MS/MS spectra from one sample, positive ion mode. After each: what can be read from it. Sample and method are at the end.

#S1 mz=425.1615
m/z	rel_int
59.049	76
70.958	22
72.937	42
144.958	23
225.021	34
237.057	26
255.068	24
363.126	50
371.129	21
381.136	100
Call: Reads as iron adduct ion (FeC17H36NO5Cl+). Estimated probability 0.56. Eluted at 2.6 min.

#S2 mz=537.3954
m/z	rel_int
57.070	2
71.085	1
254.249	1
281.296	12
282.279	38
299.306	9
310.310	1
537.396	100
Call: Tentative composition C36H49N4+. Another ion of the same compound would help confirm this. Eluted at 4.2 min.

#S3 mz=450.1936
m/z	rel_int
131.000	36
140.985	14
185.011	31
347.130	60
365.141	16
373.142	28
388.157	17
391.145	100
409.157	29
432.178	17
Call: Formula: undetermined. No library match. Eluted at 2.6 min.

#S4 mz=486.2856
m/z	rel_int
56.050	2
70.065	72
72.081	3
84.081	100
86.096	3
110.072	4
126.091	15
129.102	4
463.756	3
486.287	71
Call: Formula candidates: C28H40NO6+ (score 0.84, explains 75%). Under C28H40NO6+: peaks explained: 126.091 C7H12NO+, 84.081 C5H10N+, 70.065 C4H8N+. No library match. Eluted at 0.7 min.

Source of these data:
Organism: Mus musculus
Acquired on: Q Exactive
Preparation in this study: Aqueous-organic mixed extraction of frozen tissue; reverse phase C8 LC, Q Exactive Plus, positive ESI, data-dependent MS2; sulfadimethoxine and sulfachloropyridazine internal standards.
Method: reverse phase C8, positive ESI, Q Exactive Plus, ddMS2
Health: healthy
Material: large intestine tissue
Setting: 5 cm from anus
Treatment: uninfected control
Time: 12 days post infection
Study: Mice GIMap Large-Intestine Positive
